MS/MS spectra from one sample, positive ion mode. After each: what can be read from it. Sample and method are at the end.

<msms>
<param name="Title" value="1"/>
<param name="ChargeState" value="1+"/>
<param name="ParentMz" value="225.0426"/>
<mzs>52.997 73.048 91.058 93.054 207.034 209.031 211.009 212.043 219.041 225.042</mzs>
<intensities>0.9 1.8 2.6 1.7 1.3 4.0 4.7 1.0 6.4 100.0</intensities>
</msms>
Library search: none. No formula scored well. Mass differences fit H2O to 207.034. Fragments with one fitting formula: 93.054 C3H9O3+. Observed at 0.1 min.

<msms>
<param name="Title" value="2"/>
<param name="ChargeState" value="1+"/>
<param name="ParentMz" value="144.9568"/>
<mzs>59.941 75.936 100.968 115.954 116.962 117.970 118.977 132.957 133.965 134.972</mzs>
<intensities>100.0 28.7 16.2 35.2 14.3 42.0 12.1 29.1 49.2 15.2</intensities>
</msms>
Likely inorganic or metal-containing ion. (p = 0.80). Observed at 0.3 min.

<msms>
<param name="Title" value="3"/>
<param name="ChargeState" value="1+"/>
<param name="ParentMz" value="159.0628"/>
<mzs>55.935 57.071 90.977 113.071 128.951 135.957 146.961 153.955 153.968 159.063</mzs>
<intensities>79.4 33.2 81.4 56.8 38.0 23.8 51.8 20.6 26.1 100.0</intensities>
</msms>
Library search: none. No formula scored well. Fragments with one fitting formula: 113.071 C5H9N2O+. Observed at 0.3 min.

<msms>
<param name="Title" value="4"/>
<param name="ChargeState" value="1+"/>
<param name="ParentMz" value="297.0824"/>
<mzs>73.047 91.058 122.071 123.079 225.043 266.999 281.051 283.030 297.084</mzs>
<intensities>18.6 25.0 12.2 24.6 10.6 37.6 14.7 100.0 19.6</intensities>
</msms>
Reads as iron adduct ion (FeC10H25O4S+). (p = 0.68). Observed at 0.3 min.

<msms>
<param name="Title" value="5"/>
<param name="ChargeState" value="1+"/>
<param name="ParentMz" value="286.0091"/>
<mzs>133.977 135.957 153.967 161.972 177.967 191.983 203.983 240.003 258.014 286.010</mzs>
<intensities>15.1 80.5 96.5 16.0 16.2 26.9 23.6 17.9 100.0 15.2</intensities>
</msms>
Likely inorganic or metal-containing ion. (p = 0.65). Observed at 0.3 min.

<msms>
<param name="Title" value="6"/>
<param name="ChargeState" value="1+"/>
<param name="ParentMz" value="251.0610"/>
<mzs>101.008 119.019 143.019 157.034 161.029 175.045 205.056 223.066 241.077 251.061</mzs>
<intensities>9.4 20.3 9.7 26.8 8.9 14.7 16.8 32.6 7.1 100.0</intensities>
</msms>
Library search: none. No formula scored well. Mass differences fit CO to 223.066, CH2O2 to 205.056, C5H8O4 to 119.019. Observed at 0.3 min.

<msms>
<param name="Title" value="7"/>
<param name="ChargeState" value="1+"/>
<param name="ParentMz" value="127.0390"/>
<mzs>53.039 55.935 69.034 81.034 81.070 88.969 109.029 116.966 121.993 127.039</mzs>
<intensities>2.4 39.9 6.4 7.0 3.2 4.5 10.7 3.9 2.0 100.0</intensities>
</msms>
Best ion formula, uncertain: C6H7O3+. Observed at 0.3 min.

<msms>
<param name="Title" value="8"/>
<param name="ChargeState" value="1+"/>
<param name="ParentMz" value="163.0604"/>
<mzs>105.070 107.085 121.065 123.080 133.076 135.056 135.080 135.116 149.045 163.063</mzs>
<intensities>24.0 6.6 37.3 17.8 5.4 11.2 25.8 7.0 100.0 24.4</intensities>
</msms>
Likely siloxane background ion. (p = 0.95). Observed at 0.3 min.

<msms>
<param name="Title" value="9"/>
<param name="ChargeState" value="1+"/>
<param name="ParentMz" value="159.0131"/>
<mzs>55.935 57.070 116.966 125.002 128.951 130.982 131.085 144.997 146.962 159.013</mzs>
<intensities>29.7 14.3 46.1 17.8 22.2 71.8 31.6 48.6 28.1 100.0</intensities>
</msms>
Likely inorganic or metal-containing ion. (p = 0.80). Observed at 0.3 min.

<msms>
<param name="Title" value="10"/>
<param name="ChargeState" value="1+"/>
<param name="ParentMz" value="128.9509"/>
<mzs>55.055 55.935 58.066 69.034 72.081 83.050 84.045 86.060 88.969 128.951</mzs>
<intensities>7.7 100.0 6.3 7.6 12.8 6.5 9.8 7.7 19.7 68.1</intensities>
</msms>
Reads as iron adduct ion (FeC2H3NO2+). (p = 0.97). Observed at 0.4 min.

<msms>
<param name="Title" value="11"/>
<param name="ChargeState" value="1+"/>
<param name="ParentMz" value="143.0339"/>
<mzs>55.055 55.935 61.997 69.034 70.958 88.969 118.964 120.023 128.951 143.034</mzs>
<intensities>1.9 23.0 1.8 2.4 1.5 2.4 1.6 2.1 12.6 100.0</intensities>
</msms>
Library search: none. No formula scored well. Mass differences fit C2H2O3 to 69.034. Fragments with one fitting formula: 69.034 C4H5O+, 55.055 C4H7+. Observed at 0.5 min.

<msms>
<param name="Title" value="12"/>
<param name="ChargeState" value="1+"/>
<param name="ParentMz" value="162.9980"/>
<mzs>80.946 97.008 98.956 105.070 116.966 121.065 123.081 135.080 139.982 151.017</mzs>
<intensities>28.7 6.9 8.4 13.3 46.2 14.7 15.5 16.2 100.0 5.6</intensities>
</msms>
Likely inorganic or metal-containing ion. (p = 0.80). Observed at 0.7 min.

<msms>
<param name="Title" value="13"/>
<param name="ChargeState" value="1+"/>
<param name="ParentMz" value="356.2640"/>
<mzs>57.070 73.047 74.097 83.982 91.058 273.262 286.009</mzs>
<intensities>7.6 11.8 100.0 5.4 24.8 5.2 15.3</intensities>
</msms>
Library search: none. No formula scored well. Fragments with one fitting formula: 74.097 C4H12N+, 57.070 C4H9+. Observed at 0.8 min.

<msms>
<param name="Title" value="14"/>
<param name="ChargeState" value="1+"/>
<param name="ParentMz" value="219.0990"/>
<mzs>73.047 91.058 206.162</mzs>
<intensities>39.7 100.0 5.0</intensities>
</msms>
Ion formula C11H16NaO3+; adduct and structure open. This ion alone may not settle the call. Much of the strong signal is not assigned to this ion. Observed at 2.1 min.

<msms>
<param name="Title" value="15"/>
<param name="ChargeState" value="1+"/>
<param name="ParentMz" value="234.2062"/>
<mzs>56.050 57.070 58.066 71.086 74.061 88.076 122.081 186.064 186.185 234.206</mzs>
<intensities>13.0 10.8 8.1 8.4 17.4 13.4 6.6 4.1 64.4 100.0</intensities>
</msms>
Tentatively N,N-bis(2-hydroxyethyl)octan-1-amine oxide, CCCCCCCC[N+]([O-])(CCO)CCO (C12H27NO3, [M+H]+). (p = 0.53). Observed at 2.3 min.
Peak formulas, by exact mass: 234.206: precursor; 186.185: C11H24NO+ (loss of CH4O2); 122.081: C4H12NO3+ (loss of C8H16); 88.076: C4H10NO+ (loss of C8H18O2); 74.061: C3H8NO+ (loss of C9H20O2); 71.086: C5H11+ (loss of C7H17NO3); 58.066: C3H8N+ (loss of C9H20O3); 57.070: C4H9+ (loss of C8H19NO3); 56.050: C3H6N+ (loss of C9H22O3)
Chance of each structure for C12H27NO3 [M+H]+: N,N-bis(2-hydroxyethyl)octan-1-amine oxide, CCCCCCCC[N+]([O-])(CCO)CCO: 53%; CCCCC(CC)C[N+]([O-])(CCO)CCO (in silico): 3%; not listed: 44%

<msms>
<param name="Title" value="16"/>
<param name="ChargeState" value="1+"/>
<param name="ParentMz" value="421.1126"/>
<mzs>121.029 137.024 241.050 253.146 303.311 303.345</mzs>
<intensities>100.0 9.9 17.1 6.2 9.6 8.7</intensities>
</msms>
Best ion formula, uncertain: C20H21O10+. (p = 0.66). Observed at 2.3 min.
Peak formulas, by exact mass: 241.050: C14H9O4+ (loss of C6H12O6); 137.024: C7H5O3+; 121.029: C7H5O2+

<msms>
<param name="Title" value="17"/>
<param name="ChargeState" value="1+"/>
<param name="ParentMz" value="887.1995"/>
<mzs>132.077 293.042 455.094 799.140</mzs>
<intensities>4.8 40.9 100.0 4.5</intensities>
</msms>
Best ion formula, uncertain: C42H40NaO20+. (p = 0.90). Observed at 2.5 min.
Peak formulas, by exact mass: 293.042: C15H10NaO5+

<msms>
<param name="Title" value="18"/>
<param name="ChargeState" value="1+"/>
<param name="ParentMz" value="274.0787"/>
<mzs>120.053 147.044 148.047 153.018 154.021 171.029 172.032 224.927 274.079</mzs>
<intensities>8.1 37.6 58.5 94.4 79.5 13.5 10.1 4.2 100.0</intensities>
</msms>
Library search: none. No formula scored well. Fragments with one fitting formula: 153.018 C7H5O4+. Observed at 2.5 min.

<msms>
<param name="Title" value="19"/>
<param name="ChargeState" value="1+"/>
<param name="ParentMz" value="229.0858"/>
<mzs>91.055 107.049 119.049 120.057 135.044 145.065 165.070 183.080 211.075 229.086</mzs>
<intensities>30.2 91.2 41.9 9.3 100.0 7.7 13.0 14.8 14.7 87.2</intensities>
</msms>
Likely O=C1C=C(C=Cc2ccc(O)cc2)C=C(O)C1 (C14H12O3, [M+H]+). Likely class: Stilbenes. (p = 0.75). Observed at 2.6 min.
Peak formulas, by exact mass: 229.086: precursor; 211.075: C14H11O2+ (loss of H2O); 183.080: C13H11O+ (loss of CH2O2); 165.070: C13H9+ (loss of CH2O2 + H2O); 145.065: C10H9O+ (loss of C4H4O2); 135.044: C8H7O2+ (piece *C=CC1=CC(=O)CC(O)=C1); 119.049: C8H7O+ (piece *C=Cc1ccc(O)cc1); 107.049: C7H7O+ (loss of C7H6O2); 91.055: C7H7+ benzyl/tropylium
Chance of each structure for C14H12O3 [M+H]+: O=C1C=C(C=Cc2ccc(O)cc2)C=C(O)C1: 75%; not listed: 25%

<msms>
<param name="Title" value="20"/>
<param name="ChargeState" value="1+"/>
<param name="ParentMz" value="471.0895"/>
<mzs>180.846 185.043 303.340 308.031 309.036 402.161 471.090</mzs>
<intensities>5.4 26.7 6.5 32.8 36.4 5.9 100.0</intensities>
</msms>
Ion formula C21H20NaO11+; adduct and structure open. Observed at 2.7 min.

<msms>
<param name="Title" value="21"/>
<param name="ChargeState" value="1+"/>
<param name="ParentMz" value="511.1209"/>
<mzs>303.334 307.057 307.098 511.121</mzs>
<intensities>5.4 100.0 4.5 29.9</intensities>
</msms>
Best ion formula, uncertain: C24H24NaO11+. (p = 0.76). Observed at 2.8 min.
Peak formulas, by exact mass: 511.121: precursor; 307.098: C19H15O4+; 307.057: C16H12NaO5+

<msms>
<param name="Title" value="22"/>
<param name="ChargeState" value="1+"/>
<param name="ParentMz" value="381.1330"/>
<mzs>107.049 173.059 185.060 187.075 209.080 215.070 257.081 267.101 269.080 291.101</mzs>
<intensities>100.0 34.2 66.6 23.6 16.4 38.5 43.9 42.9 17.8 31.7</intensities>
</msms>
Best ion formula, uncertain: C22H21O6+. (p = 0.59). Observed at 2.9 min.
Peak formulas, by exact mass: 267.101: C17H15O3+ (loss of C5H6O3); 257.081: C15H13O4+ (loss of C7H8O2); 215.070: C13H11O3+ (loss of C9H10O3); 209.080: C11H13O4+ (loss of C11H8O2); 187.075: C12H11O2+ (loss of C10H10O4); 185.060: C12H9O2+ (loss of C10H12O4); 173.059: C11H9O2+; 107.049: C7H7O+

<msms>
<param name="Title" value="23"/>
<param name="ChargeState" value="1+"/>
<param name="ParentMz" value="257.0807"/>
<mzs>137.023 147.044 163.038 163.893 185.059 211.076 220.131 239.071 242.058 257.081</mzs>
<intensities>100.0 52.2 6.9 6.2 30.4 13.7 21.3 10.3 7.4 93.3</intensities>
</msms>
Likely isoliquiritigenin, O=C(C=Cc1ccc(O)cc1)c1ccc(O)cc1O or a close isomer (C15H12O4, [M+H]+). Likely class: Linear 1,3-diarylpropanoids. (p = 0.84). Observed at 2.9 min.
Peak formulas, by exact mass: 257.081: precursor; 239.071: C15H11O3+ (loss of H2O); 211.076: C14H11O2+ (loss of CH2O2); 163.038: C9H7O3+ (loss of C6H6O); 147.044: C9H7O2+ (loss of C6H6O2); 137.023: C7H5O3+ (loss of C8H8O)
Chance of each structure for C15H12O4 [M+H]+: isoliquiritigenin, O=C(C=Cc1ccc(O)cc1)c1ccc(O)cc1O: 27%; Liquiritigenin, O=C1CC(c2ccc(O)cc2)Oc2cc(O)ccc21: 12%; not listed: 61%

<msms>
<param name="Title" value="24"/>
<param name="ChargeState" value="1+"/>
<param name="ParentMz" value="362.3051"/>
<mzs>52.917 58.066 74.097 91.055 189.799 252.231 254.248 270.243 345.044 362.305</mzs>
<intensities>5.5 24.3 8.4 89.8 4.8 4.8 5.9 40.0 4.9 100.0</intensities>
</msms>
Likely C[N+](C)(CCCCCCCCCCCCCC(=O)O)Cc1ccccc1 or a close isomer (C23H40NO2, [M]+). Likely class: Benzene and substituted derivatives. (p = 0.75). Observed at 3.0 min.
Peak formulas, by exact mass: 362.305: precursor; 270.243: C16H32NO2+ (loss of C7H8); 254.248: C16H32NO+ (loss of C7H8O); 91.055: C7H7+; 74.097: C4H12N+; 58.066: C3H8N+
Chance of each structure for C23H40NO2 [M]+: C[N+](C)(CCCCCCCCCCCCCC(=O)O)Cc1ccccc1: 75%; not listed: 25%

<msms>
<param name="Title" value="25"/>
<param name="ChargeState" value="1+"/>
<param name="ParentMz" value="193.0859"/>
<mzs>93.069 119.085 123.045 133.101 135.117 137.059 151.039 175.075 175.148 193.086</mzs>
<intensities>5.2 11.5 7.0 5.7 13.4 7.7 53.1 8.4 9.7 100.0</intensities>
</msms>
C11H13O3+; most likely C11H12O3 as [M+H]+. No structure assigned. (p = 0.87). Observed at 3.2 min.
Peak formulas, by exact mass: 193.086: precursor; 175.075: C11H11O2+ (loss of H2O); 151.039: C8H7O3+ (loss of C3H6); 137.059: C8H9O2+ (loss of C3H4O); 123.045: C7H7O2+ (loss of C4H6O); 119.085: C9H11+ (loss of C2H2O3); 93.069: C7H9+ (loss of C4H4O3)

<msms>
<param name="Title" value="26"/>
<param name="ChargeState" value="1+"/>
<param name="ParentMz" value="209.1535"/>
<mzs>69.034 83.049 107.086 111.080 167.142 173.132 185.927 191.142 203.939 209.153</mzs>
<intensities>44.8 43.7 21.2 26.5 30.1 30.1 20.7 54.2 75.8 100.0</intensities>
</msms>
C13H21O2+; most likely C13H20O2 as [M+H]+. No structure assigned. (p = 0.79). Observed at 3.3 min.
Peak formulas, by exact mass: 209.153: precursor; 173.132: C13H17+ (loss of 2 H2O); 111.080: C7H11O+ (loss of C6H10O); 107.086: C8H11+ (loss of C5H10O2); 83.049: C5H7O+ (loss of C8H14O); 69.034: C4H5O+ (loss of C9H16O)

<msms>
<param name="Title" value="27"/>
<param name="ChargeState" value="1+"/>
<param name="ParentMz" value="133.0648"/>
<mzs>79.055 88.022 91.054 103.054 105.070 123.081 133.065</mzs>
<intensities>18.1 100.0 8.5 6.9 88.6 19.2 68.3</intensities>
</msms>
Ion formula C9H9O+; adduct and structure open. Observed at 3.4 min.

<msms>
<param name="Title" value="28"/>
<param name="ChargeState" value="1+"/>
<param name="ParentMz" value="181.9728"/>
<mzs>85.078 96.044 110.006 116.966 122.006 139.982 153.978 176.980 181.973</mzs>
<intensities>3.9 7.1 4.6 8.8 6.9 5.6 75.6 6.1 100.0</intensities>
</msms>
C7H4NOS2+; most likely C7H3NOS2 as [M+H]+. No structure assigned. (p = 0.75). Observed at 3.4 min.
Peak formulas, by exact mass: 181.973: precursor; 153.978: C6H4NS2+ (loss of CO); 122.006: C6H4NS+ (loss of COS); 110.006: C5H4NS+ (loss of C2OS)

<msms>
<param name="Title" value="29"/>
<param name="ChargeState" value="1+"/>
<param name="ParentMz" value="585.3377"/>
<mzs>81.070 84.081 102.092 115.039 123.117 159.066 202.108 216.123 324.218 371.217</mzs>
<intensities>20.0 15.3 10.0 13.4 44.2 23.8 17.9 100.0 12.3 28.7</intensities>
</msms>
Best ion formula, uncertain: C29H49N2O10+. (p = 0.58). Observed at 3.7 min.
Peak formulas, by exact mass: 324.218: C18H30NO4+; 216.123: C10H18NO4+; 202.108: C9H16NO4+; 159.066: C7H11O4+; 123.117: C9H15+; 115.039: C5H7O3+; 102.092: C5H12NO+; 84.081: C5H10N+; 81.070: C6H9+

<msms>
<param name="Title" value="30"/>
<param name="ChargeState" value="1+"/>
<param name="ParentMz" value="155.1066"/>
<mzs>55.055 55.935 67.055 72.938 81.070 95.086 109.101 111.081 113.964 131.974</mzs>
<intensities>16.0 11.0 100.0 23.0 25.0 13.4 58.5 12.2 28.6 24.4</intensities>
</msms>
C9H15O2+; most likely C9H14O2 as [M+H]+. No structure assigned. (p = 0.89). Observed at 3.7 min.
Peak formulas, by exact mass: 111.081: C7H11O+ (loss of C2H4O); 109.101: C8H13+ (loss of CH2O2); 95.086: C7H11+ (loss of C2H4O2); 81.070: C6H9+ (loss of C3H6O2); 67.055: C5H7+ (loss of C4H8O2); 55.055: C4H7+ (loss of C5H8O2)

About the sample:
Mass spectrometer: Q Exactive HF
Run type: medium control
Study: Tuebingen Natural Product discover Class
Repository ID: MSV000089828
